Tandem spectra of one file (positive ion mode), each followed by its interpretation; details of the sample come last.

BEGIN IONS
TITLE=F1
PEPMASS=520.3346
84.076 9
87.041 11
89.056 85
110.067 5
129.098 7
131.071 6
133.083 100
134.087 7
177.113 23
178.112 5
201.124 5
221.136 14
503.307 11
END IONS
Tentative composition C22H50NO12+. A better scan would help confirm this. Much of the strong signal is not assigned to this ion. It comes off at 226 s.

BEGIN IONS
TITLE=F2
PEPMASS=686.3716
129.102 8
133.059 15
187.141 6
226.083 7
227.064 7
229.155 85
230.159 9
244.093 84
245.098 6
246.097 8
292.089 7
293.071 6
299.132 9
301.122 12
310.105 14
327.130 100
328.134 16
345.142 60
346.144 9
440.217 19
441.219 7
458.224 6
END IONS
C30H52N7O11+; most likely C30H51N7O11 as [M+H]+. No structure assigned. It comes off at 241 s.
Fragment ions: 129.102: C6H13N2O+ | 229.155: C11H21N2O3+ | 327.130: C13H19N4O6+ | 458.224: C19H32N5O8+

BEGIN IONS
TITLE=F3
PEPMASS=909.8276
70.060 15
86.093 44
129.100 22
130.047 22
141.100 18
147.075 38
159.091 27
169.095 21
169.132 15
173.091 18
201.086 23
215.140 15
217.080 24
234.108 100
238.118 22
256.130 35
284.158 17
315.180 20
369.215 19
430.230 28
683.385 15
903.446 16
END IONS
Fragments with one fitting formula: 173.091 C7H13N2O3+, 159.091 C10H11N2+. It comes off at 285 s.

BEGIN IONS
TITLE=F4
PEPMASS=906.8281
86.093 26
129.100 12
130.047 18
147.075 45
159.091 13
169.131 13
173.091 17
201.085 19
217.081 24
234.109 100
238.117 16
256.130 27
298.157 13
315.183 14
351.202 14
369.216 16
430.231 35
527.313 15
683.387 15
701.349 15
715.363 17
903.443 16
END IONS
Fragments with one fitting formula: 173.091 C7H13N2O3+, 159.091 C10H11N2+. It comes off at 286 s.

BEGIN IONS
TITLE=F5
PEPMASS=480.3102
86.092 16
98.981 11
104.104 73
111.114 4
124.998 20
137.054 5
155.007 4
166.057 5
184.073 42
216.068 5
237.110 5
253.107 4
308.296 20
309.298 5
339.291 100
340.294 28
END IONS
The ion is C23H47NO7P+. A better scan would help confirm this. It comes off at 476 s.
Fragment ions: 184.073: C5H15NO4P+ | 308.296: C20H38NO+ | 339.291: C21H39O3+

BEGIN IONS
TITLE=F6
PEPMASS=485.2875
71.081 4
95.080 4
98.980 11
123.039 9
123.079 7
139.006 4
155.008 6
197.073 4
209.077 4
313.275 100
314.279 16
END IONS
Probably LPG 16:0, C22H45O9P, as [M+H]+. Another ion of the same compound would help confirm this. It comes off at 483 s.
Fragment ions: 313.275: C19H37O3+

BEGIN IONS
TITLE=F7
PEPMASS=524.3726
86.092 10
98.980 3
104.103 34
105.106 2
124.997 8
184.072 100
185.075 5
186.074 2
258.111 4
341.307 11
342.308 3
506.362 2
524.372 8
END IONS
The ion is C26H55NO7P+. A better scan would help confirm this. It comes off at 509 s.
Fragment ions: 184.072: C5H15NO4P+ | 341.307: C24H39N+• | 524.372: C26H55NO7P+ (precursor)

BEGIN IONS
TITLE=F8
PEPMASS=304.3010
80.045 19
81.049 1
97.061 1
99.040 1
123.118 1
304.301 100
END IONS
The ion is C21H38N+. It comes off at 523 s.

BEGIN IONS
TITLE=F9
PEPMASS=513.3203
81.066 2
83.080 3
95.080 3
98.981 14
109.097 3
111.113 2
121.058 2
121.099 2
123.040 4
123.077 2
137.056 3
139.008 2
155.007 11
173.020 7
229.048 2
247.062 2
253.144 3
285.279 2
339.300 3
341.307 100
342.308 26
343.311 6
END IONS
The ion is C24H50O9P+. A better scan would help confirm this. It comes off at 533 s.

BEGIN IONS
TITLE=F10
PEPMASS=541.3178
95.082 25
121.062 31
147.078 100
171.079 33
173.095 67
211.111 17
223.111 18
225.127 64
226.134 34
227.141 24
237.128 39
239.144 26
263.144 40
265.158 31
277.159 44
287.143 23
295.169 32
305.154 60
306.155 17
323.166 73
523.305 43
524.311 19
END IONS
Tentatively Ciclesonide, CC(C)C(=O)OCC(=O)C12OC(C3CCCCC3)OC1CC1C3CCC4=CC(=O)C=CC4(C)C3C(O)CC12C (C32H44O7, [M+H]+). Class: Steroids and steroid derivatives. It comes off at 548 s.
Structure candidates, most likely first: Ciclesonide, CC(C)C(=O)OCC(=O)C12OC(C3CCCCC3)OC1CC1C3CCC4=CC(=O)C=CC4(C)C3C(O)CC12C as [M+H]+ (0.67) | CC(=O)C12OC(C3CCCCC3)OC1CC1C3CCC4=CC(=O)C(OC(=O)C(C)C)=CC4(C)C3C(O)CC12C as [M+H]+ (0.07) | CCCCCCOC(=O)OCC(=O)C12OC(CCC)OC1CC1C3CC=C4CC(=O)C=CC4(C)C3C(O)CC12C as [M+H-H2O]+ (0.05) | CC(C)C(=O)OCC(=O)C1C2CC3C4CCC5=CC(=O)C=C(OC(C6CCCCC6)O2)C5(C)C4C(O)CC31C as [M+H]+ (0.05) | not listed (0.16)
Fragment ions: 171.079: C12H11O+ | 173.095: C12H13O+ | 211.111: C15H15O+ | 223.111: C16H15O+ | 225.127: C16H17O+ | 226.134: C16H18O+• | 237.128: C17H17O+ | 239.144: C17H19O+ | 265.158: C19H21O+ | 277.159: C20H21O+ | 287.143: C21H19O+ | 295.169: C20H23O2+ | 305.154: C21H21O2+ | 523.305: C32H43O6+ loss of H2O | 524.311: C32H44O6+•

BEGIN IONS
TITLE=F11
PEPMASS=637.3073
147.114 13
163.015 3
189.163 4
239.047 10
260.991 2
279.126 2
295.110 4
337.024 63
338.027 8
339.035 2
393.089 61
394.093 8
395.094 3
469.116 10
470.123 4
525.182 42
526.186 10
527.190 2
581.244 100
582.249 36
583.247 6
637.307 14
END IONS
Tentative composition C33H51O8P2+. It comes off at 594 s.
Structure candidates for C33H50O8P2 [M+H]+, most likely first: CC(C)(C)c1ccc(OP2(=O)OCC3(CO2)COP(=O)(Oc2ccc(C(C)(C)C)cc2C(C)(C)C)OC3)c(C(C)(C)C)c1 (0.44) | not listed (0.56)
Fragment ions: 189.163: C14H21+ | 469.116: C21H27O8P2+ | 525.182: C25H35O8P2+ | 581.244: C29H43O8P2+ loss of C4H8 | 637.307: C33H51O8P2+ (precursor)

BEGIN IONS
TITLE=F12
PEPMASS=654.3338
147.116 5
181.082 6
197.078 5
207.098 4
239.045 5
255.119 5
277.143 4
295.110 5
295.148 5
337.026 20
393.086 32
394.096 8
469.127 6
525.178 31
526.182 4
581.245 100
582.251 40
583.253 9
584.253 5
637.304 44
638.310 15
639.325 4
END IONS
Tentative composition C33H54NO8P2+. This spectrum alone may not be enough to confirm it. It comes off at 595 s.
Structure candidates for C33H50O8P2 [M+NH4]+, most likely first: CC(C)(C)c1ccc(OP2(=O)OCC3(CO2)COP(=O)(Oc2ccc(C(C)(C)C)cc2C(C)(C)C)OC3)c(C(C)(C)C)c1 (0.30) | not listed (0.70)
Fragment ions: 147.116: C11H15+ | 295.148: C23H19+ | 337.026: C18H10O5P+ | 393.086: C15H23O8P2+ | 394.096: C18H22NO5P2+ | 525.178: C25H35O8P2+ | 581.245: C29H43O8P2+ loss of C4H11N | 637.304: C33H51O8P2+ loss of NH3

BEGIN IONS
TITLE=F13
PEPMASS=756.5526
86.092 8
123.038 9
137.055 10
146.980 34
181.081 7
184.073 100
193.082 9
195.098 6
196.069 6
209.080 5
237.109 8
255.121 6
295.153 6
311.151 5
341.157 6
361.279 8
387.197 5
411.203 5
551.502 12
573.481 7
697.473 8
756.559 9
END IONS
C42H79NO8P+; most likely C42H78NO8P as [M+H]+. No structure assigned. It comes off at 667 s.
Fragment ions: 184.073: C5H15NO4P+ | 209.080: C11H13O4+ | 255.121: C13H19O5+ | 295.153: C16H23O5+ | 551.502: C35H67O4+ | 756.559: C42H79NO8P+ (precursor)

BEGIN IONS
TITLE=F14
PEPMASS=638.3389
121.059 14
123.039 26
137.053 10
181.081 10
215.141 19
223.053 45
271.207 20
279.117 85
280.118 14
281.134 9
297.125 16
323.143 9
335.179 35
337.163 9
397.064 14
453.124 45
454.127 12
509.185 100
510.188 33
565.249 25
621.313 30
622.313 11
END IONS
C33H54NO7P2+; most likely C33H50O7P2 as [M+NH4]+. No structure assigned. It comes off at 670 s.
Structure candidates for C33H50O7P2 [M+NH4]+, most likely first: CC(C)(C)c1ccc(OP2OCC3(CO2)COP(=O)(Oc2ccc(C(C)(C)C)cc2C(C)(C)C)OC3)c(C(C)(C)C)c1 (0.54) | not listed (0.46)
Fragment ions: 215.141: C15H19O+ | 271.207: C19H27O+ | 279.117: C22H15+ | 297.125: C15H22O4P+ | 323.143: C24H19O+ | 335.179: C26H23+ | 453.124: C21H27O7P2+ | 509.185: C25H35O7P2+ | 565.249: C29H43O7P2+ loss of C4H11N | 621.313: C33H51O7P2+ loss of NH3

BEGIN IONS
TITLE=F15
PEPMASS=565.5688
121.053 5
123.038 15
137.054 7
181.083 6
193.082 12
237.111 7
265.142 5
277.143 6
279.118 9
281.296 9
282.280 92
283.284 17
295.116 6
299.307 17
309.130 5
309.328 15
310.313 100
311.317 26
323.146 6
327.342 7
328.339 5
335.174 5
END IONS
Tentative composition C36H73N2O2+. A better scan would help confirm this. It comes off at 719 s.

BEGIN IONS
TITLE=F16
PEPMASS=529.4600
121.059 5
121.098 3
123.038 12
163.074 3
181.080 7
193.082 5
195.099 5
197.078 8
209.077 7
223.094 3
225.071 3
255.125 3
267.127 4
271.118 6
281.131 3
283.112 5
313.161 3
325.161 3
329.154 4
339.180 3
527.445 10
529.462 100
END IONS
Tentative composition C33H62NaO3+. Another ion of the same compound would help confirm this. It comes off at 722 s.

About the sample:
Source: Homo sapiens
MS platform: maXis
Method: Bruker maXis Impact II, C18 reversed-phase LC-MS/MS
Material: sputum
Extract: ethyl acetate and methanol
Clinical group: cystic fibrosis
Title: Longitudinal CF Sputum Samples
